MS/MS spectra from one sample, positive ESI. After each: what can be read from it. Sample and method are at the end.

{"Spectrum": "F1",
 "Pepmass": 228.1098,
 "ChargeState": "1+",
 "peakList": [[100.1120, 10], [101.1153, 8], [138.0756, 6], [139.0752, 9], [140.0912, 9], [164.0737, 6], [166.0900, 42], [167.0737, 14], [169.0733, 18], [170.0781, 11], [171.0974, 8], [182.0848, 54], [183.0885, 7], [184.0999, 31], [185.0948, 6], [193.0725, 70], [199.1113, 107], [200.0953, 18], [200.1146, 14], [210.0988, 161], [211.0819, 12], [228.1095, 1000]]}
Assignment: Mass differences fit H2O to 210.0988, H2O + NH3 to 193.0725. Observed at 3.2 min.

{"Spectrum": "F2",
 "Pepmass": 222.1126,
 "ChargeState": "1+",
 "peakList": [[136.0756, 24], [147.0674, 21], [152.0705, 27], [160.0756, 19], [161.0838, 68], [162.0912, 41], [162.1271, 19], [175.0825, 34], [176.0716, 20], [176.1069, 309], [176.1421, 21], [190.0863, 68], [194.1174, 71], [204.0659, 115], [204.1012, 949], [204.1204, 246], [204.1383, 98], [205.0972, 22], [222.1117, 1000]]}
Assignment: Ion C12H16NO3+, likely [M+H]+ of C12H15NO3; structure open. Observed at 3.2 min.
Peak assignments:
  162.0912 C10H12NO+ (loss of C2H4O2)
  176.1069 C11H14NO+ (loss of CH2O2)
  190.0863 C11H12NO2+ (loss of CH4O)
  194.1174 C11H16NO2+ (loss of CO)
  204.1012 C12H14NO2+ (loss of H2O)
  222.1117 precursor

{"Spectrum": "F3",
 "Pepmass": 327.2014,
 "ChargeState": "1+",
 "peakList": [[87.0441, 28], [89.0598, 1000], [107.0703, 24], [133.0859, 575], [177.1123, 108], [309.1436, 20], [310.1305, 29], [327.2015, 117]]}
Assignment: Likely heptaethylene glycol, OCCOCCOCCOCCOCCOCCOCCO or a close isomer (C14H30O8, [M+H]+). Observed at 3.3 min.
Peak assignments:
  89.0598 C4H9O2+
  133.0859 C6H13O3+ (loss of C8H18O5)
  177.1123 C8H17O4+ (loss of C6H14O4)
  327.2015 precursor
Ranked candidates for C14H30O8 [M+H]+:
  heptaethylene glycol, OCCOCCOCCOCCOCCOCCOCCO 0.14
  something else 0.86

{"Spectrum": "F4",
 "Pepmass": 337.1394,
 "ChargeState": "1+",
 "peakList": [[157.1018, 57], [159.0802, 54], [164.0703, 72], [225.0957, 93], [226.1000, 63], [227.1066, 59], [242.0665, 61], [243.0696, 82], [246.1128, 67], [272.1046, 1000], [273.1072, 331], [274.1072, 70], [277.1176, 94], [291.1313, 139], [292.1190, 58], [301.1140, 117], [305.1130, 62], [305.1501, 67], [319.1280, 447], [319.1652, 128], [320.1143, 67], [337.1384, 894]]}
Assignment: Composition C16H21N2O6+; not identified further. This scan alone may not settle the call. Observed at 3.2 min.

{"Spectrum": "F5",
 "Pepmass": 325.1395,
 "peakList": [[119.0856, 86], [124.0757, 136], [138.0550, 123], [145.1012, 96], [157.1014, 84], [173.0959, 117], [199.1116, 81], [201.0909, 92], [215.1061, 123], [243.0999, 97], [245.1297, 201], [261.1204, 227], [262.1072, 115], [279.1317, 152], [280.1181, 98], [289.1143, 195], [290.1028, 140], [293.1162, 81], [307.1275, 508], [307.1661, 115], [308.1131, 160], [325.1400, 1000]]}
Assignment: Composition C15H21N2O6+; not identified further. This scan alone may not settle the call. Observed at 3.3 min.
Peak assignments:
  119.0856 C9H11+
  124.0757 C7H10NO+
  138.0550 C7H8NO2+ (loss of C8H13NO4)
  145.1012 C11H13+ (loss of C4H8N2O6)
  157.1014 C12H13+ (loss of C3H8N2O6)
  173.0959 C12H13O+ (loss of C3H8N2O5)
  199.1116 C14H15O+ (loss of CH6N2O5)
  201.0909 C13H13O2+ (loss of C2H8N2O4)
  215.1061 C14H15O2+ (loss of CH6N2O4)
  262.1072 C14H16NO4+ (loss of CH5NO2)
  280.1181 C14H18NO5+ (loss of CH3NO)
  290.1028 C15H16NO5+ (loss of H2O + NH3)
  308.1131 C15H18NO6+ (loss of NH3)
  325.1400 precursor

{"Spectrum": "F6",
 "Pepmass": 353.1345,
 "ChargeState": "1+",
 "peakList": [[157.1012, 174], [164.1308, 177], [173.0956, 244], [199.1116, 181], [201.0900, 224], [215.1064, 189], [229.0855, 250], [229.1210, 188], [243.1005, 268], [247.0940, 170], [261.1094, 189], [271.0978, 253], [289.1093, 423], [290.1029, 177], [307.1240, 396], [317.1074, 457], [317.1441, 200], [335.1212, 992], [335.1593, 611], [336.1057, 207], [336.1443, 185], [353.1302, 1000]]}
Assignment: Tentative composition C16H21N2O7+. The call may need more than this one scan. Observed at 3.3 min.

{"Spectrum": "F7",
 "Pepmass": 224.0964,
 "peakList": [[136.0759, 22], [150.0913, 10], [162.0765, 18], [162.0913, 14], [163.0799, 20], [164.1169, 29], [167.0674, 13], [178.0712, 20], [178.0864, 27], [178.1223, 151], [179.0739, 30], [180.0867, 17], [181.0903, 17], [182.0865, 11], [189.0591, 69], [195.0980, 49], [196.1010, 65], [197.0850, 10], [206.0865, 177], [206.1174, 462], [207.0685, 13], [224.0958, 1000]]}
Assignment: Mass differences fit H2O to 206.0865, CO to 196.1010, H2O + NH3 to 189.0591. Observed at 3.2 min.

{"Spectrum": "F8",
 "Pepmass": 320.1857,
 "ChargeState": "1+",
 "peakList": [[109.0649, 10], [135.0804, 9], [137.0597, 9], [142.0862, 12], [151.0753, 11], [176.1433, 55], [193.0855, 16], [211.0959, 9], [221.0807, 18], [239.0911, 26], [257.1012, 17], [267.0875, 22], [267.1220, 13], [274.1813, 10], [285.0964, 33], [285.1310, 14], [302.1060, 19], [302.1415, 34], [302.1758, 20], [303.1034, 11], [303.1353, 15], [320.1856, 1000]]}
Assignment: Tentative composition C18H26NO4+. This scan alone may not settle the call. Observed at 3.3 min.
Peak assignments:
  109.0649 C7H9O+
  135.0804 C9H11O+ (loss of C9H15NO3)
  137.0597 C8H9O2+ (loss of C10H17NO2)
  142.0862 C7H12NO2+ (loss of C11H14O2)
  151.0753 C9H11O2+ (loss of C9H15NO2)
  176.1433 C12H18N+ (loss of C6H8O4)
  193.0855 C11H13O3+ (loss of C7H13NO)
  211.0959 C11H15O4+ (loss of C7H11N)
  221.0807 C12H13O4+ (loss of C6H13N)
  274.1813 C17H24NO2+ (loss of CH2O2)
  302.1758 C18H24NO3+ (loss of H2O)
  320.1856 precursor

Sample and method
Source given for the study: environmental samples
Acquired on: Q Exactive
Setting: dark incubation experiment
Material: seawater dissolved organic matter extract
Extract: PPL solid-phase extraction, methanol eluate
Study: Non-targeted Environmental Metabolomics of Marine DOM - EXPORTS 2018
